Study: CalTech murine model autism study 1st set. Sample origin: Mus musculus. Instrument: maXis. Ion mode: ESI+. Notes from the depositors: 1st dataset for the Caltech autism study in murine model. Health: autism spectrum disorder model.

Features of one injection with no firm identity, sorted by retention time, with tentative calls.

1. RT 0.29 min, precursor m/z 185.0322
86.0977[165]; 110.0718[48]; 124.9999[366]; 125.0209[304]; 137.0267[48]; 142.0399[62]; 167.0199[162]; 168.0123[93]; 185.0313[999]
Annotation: Ion formula C5H10KN2O3+; adduct and structure open. Another ion of the same compound would help confirm this.

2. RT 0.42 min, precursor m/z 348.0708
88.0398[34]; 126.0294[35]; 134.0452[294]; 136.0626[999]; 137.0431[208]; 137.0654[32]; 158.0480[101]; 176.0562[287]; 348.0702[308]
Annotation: [M+H]+ of C10H14N5O7P; probably adenosine 5'-monophosphate, Nc1ncnc2c1ncn2C1OC(COP(=O)(O)O)C(O)C1O or a near isomer. Class: Purine nucleotides.
Candidates for C10H14N5O7P [M+H]+, with the chance of each: adenosine 5'-monophosphate, Nc1ncnc2c1ncn2C1OC(COP(=O)(O)O)C(O)C1O: 37% | 2'-Adenylic acid, Nc1ncnc2c1ncn2C1OC(CO)C(O)C1OP(=O)(O)O: 6% | 3'-AMP, Nc1ncnc2c1ncn2C1OC(CO)C(OP(=O)(O)O)C1O: 5% | Nc1ncnc2c1ncn2C1(O)OCC(OCP(=O)(O)O)C1O: 4% | 7-(5-O-phosphono-ribofuranosyl)-7H-purin-2-amine, N=c1nc2ncn(C3OC(COP(=O)(O)O)C(O)C3O)c2c[nH]1: 4% | not listed: 44%
Peak formulas, by exact mass: 176.0562: C7H6N5O+ | 348.0702: precursor

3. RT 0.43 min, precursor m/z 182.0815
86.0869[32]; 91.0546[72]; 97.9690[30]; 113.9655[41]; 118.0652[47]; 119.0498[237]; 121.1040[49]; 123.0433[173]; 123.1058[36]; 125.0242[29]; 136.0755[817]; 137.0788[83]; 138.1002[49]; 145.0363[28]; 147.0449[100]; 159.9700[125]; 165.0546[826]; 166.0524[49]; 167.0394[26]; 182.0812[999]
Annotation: [M+H]+ of C9H11NO3, probably Tyrosine, NC(Cc1ccc(O)cc1)C(=O)O. Class: Carboxylic acids and derivatives.
Candidates for C9H11NO3 [M+H]+, with the chance of each: Tyrosine, NC(Cc1ccc(O)cc1)C(=O)O: 87% | not listed: 13%
Peak formulas, by exact mass: 91.0546: C7H7+ benzyl/tropylium | 118.0652: C8H8N+ loss of CH2O2 + H2O | 119.0498: C8H7O+ loss of CH5NO2 | 123.0433: C7H7O2+ loss of C2H5NO | 136.0755: C8H10NO+ tyrosine immonium | 165.0546: C9H9O3+ loss of NH3 | 182.0812: precursor

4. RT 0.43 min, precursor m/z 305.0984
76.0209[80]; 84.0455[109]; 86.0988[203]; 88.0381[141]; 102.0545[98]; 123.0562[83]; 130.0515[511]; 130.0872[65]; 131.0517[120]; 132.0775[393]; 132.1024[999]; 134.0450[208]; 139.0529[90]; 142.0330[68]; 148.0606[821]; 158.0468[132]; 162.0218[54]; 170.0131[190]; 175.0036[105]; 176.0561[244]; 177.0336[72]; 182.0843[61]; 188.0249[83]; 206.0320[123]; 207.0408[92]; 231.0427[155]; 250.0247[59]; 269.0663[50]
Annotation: [M+H]+ of C11H16N2O8; a weak lead is spaglumic acid, CC(=O)NC(CC(=O)O)C(=O)NC(CCC(=O)O)C(=O)O or something close to it.
Candidates for C11H16N2O8 [M+H]+, with the chance of each: spaglumic acid, CC(=O)NC(CC(=O)O)C(=O)NC(CCC(=O)O)C(=O)O: 21% | CC(=O)NC(CC(=O)NC(CCC(=O)O)C(=O)O)C(=O)O: 13% | CC(=O)OC(=O)C(N)CCC(=O)OC(=O)C(N)CC(=O)O: 4% | not listed: 62%
Peak formulas, by exact mass: 88.0381: C3H6NO2+ | 102.0545: C4H8NO2+ | 130.0515: C8H6N2+• | 132.1024: C6H14NO2+ | 134.0450: C4H8NO4+ | 142.0330: C2H8NO6+ | 148.0606: C5H10NO4+ | 158.0468: C9H6N2O+• | 176.0561: C9H8N2O2+• | 206.0320: C9H6N2O4+•

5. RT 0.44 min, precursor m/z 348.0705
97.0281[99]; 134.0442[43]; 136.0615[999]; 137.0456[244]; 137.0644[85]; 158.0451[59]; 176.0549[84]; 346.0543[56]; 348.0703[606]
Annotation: [M+H]+ of C10H14N5O7P; best candidate, uncertain: adenosine 5'-monophosphate, Nc1ncnc2c1ncn2C1OC(COP(=O)(O)O)C(O)C1O.
Candidates for C10H14N5O7P [M+H]+, with the chance of each: adenosine 5'-monophosphate, Nc1ncnc2c1ncn2C1OC(COP(=O)(O)O)C(O)C1O: 59% | 2'-Adenylic acid, Nc1ncnc2c1ncn2C1OC(CO)C(O)C1OP(=O)(O)O: 9% | 7-(5-O-phosphono-ribofuranosyl)-7H-purin-2-amine, N=c1nc2ncn(C3OC(COP(=O)(O)O)C(O)C3O)c2c[nH]1: 8% | 3'-AMP, Nc1ncnc2c1ncn2C1OC(CO)C(OP(=O)(O)O)C1O: 6% | not listed: 18%
Peak formulas, by exact mass: 97.0281: C5H5O2+ | 134.0442: C4H8NO4+ | 136.0615: C5H6N5+ | 137.0456: C5H5N4O+ | 348.0703: precursor

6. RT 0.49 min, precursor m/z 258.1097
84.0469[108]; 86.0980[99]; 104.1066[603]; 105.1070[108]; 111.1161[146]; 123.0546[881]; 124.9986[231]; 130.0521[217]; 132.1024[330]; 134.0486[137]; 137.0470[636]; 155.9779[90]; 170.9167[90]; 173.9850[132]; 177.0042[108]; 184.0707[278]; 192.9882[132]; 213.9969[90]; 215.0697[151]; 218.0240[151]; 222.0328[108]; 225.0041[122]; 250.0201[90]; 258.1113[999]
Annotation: Best ion formula, uncertain: C8H21NO6P+.

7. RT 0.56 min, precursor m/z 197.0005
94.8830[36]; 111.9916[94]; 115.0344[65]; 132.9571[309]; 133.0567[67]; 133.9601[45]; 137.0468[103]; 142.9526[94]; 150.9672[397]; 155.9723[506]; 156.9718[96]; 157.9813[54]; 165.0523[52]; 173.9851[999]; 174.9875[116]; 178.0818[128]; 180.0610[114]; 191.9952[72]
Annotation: Reads as inorganic or metal-containing ion.

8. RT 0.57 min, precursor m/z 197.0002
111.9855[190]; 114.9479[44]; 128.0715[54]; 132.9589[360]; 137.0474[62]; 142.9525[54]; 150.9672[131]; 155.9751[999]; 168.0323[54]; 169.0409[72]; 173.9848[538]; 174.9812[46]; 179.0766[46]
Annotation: Reads as inorganic or metal-containing ion.

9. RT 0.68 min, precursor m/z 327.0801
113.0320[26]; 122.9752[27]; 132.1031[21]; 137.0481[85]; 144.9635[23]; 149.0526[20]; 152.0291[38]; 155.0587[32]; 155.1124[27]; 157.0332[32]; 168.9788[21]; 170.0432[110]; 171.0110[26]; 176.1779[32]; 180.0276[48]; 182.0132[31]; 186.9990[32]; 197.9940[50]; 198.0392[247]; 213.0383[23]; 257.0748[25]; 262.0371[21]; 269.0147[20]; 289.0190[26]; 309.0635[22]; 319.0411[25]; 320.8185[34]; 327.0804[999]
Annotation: C11H16N2NaO8+; most likely C11H16N2O8 as [M+Na]+. No structure assigned. Another ion of the same compound would help confirm this.
Peak formulas, by exact mass: 113.0320: C2H6N2NaO2+ | 155.0587: C10H7N2+ | 157.0332: C3H9O7+ | 170.0432: C7H8NO4+ | 180.0276: C8H6NO4+ | 198.0392: C8H8NO5+ | 213.0383: C9H9O6+ | 327.0804: precursor

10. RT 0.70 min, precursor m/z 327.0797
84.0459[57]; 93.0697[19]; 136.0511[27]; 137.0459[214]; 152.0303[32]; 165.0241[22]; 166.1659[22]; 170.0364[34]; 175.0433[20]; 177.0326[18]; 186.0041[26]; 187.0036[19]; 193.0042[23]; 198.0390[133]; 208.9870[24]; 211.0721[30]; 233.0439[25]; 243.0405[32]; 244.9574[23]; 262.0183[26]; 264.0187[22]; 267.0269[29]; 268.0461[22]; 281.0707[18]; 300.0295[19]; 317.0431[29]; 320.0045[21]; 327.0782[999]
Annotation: C11H16N2NaO8+; most likely C11H16N2O8 as [M+Na]+. No structure assigned. Another ion of the same compound would help confirm this.
Peak formulas, by exact mass: 93.0697: C7H9+ | 136.0511: C8H8O2+• | 137.0459: C7H7NO2+• | 152.0303: C5H7NNaO3+ | 170.0364: C11H6O2+• | 198.0390: C8H8NO5+ | 211.0721: C9H11N2O4+ | 268.0461: C11H10NO7+ loss of H6NNaO | 327.0782: precursor

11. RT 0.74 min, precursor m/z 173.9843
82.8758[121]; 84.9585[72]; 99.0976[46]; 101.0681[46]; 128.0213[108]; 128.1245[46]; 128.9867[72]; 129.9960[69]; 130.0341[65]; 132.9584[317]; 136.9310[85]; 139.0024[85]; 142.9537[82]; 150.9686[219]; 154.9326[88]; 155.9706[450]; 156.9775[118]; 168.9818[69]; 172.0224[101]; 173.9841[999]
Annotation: Best ion formula, uncertain: C5H4NO4S+. This scan alone may not settle the call.

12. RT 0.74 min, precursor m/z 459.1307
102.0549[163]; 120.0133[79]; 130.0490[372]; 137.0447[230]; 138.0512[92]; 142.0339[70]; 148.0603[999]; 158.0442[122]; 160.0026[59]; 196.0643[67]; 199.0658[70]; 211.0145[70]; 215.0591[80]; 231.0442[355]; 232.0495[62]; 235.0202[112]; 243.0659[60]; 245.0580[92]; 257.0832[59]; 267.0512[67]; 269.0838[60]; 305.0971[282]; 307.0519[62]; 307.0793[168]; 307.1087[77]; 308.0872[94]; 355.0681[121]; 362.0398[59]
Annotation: Low-mass fragments fit 130.0490 C5H8NO3+, 102.0549 C4H8NO2+.

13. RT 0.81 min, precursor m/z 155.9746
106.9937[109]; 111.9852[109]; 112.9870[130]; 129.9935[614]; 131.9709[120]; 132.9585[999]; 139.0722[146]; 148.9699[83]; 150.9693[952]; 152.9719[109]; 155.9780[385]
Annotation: Reads as inorganic or metal-containing ion.

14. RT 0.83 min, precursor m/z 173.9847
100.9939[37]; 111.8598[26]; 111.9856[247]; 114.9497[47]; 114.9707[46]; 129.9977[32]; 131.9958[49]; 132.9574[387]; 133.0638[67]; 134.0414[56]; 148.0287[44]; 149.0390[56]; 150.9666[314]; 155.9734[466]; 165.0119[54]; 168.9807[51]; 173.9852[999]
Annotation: Reads as inorganic or metal-containing ion.

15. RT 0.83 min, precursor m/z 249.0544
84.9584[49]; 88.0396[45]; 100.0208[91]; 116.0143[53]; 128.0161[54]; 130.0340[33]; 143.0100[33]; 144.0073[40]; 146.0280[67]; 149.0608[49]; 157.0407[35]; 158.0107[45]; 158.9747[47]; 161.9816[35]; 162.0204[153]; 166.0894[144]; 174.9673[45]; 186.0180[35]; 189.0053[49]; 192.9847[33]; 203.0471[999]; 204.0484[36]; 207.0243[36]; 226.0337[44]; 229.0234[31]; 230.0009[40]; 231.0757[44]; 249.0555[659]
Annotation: Candidate ion formulas, none certain: C8H13N2O5S+ 0.22.

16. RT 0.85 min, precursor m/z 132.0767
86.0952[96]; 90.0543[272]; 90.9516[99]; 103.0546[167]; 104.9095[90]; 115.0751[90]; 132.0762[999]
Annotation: Ion formula C4H10N3O2+; adduct and structure open. This scan alone may not settle the call.

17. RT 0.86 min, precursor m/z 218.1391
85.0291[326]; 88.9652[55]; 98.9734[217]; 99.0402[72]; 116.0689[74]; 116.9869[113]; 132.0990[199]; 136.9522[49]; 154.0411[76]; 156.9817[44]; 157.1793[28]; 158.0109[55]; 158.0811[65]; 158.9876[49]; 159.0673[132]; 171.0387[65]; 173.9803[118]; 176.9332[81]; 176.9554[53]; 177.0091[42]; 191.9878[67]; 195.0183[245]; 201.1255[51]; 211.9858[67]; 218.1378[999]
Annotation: Best ion formula, uncertain: C10H20NO4+.

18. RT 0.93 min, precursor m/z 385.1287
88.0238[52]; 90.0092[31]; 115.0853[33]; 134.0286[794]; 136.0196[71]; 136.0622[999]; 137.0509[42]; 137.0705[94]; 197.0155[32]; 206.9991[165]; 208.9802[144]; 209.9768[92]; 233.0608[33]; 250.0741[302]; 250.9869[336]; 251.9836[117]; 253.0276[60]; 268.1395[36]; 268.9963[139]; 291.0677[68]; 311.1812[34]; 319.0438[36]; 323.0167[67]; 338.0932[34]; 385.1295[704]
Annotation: [M+H]+ of C14H20N6O5S; best candidate, uncertain: S-adenosylhomocysteine, Nc1ncnc2c1ncn2C1OC(CSCCC(N)C(=O)O)C(O)C1O. Class: 5'-deoxyribonucleosides.
Candidates for C14H20N6O5S [M+H]+, with the chance of each: S-adenosylhomocysteine, Nc1ncnc2c1ncn2C1OC(CSCCC(N)C(=O)O)C(O)C1O: 60% | not listed: 40%
Peak formulas, by exact mass: 136.0622: C5H6N5+ | 137.0705: C7H9N2O+ | 268.9963: C8H5N4O5S+ | 385.1295: precursor

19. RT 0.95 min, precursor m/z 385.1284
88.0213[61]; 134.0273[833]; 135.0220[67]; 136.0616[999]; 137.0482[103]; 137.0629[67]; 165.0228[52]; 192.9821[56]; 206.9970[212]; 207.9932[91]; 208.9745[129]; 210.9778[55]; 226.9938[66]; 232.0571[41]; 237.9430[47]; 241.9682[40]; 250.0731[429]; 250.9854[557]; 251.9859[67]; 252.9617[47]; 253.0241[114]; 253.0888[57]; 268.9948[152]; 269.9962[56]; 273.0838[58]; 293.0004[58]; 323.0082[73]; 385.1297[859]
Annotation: [M+H]+ of C14H20N6O5S; best candidate, uncertain: S-adenosylhomocysteine, Nc1ncnc2c1ncn2C1OC(CSCCC(N)C(=O)O)C(O)C1O. Class: 5'-deoxyribonucleosides.
Candidates for C14H20N6O5S [M+H]+, with the chance of each: S-adenosylhomocysteine, Nc1ncnc2c1ncn2C1OC(CSCCC(N)C(=O)O)C(O)C1O: 60% | not listed: 40%
Peak formulas, by exact mass: 88.0213: C3H6NS+ | 134.0273: C4H8NO2S+ | 136.0616: C5H6N5+ | 165.0228: C6H5N4S+ | 253.0241: C8H7N5O3S+• | 268.9948: C8H5N4O5S+ | 385.1297: precursor
